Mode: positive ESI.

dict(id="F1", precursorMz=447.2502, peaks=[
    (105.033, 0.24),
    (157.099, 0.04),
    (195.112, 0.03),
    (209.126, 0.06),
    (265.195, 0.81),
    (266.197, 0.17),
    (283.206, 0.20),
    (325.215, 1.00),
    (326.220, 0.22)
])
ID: C29H35O4+; most likely C29H34O4 as [M+H]+. No structure assigned. (p = 0.71). Retention 8.3 min.
Fragment ions: m/z 325.215 C22H29O2+; m/z 283.206 C20H27O+; m/z 265.195 C20H25+; m/z 105.033 C7H5O+

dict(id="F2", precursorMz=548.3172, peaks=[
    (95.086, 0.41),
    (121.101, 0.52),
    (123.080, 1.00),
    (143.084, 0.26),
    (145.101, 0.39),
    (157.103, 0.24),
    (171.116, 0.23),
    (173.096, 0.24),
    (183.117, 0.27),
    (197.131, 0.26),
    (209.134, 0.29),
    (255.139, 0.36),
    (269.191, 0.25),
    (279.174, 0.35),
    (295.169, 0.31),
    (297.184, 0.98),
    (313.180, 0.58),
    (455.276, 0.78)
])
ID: C30H46NO8+; most likely C30H42O8 as [M+NH4]+. No structure assigned. (p = 0.82). Retention 8.3 min.
Fragment ions: m/z 455.276 C28H39O5+; m/z 313.180 C20H25O3+; m/z 297.184 C20H25O2+; m/z 295.169 C20H23O2+; m/z 279.174 C20H23O+; m/z 269.191 C19H25O+; m/z 197.131 C15H17+; m/z 183.117 C14H15+; m/z 173.096 C12H13O+; m/z 171.116 C13H15+; m/z 143.084 C11H11+; m/z 123.080 C8H11O+; m/z 95.086 C7H11+

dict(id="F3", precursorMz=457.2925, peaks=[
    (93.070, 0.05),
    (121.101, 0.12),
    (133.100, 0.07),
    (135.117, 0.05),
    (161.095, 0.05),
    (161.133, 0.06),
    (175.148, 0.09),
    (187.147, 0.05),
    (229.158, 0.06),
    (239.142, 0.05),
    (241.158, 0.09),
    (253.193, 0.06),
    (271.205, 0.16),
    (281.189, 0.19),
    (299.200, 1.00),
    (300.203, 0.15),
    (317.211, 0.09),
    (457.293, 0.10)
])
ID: Best ion formula, uncertain: C28H41O5+. (p = 0.74). Retention 8.3 min.
Fragment ions: m/z 457.293 precursor; m/z 317.211 C20H29O3+; m/z 299.200 C20H27O2+; m/z 281.189 C20H25O+; m/z 271.205 C19H27O+; m/z 253.193 C19H25+; m/z 241.158 C17H21O+; m/z 239.142 C17H19O+; m/z 229.158 C16H21O+; m/z 187.147 C14H19+; m/z 175.148 C13H19+; m/z 161.095 C11H13O+; m/z 93.070 C7H9+

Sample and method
Source given for the study: eudicotyledons
MS platform: Maxis II q-TOF
Preparation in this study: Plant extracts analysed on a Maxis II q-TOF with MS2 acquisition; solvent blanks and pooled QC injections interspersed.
Title: Various plant parts
MassIVE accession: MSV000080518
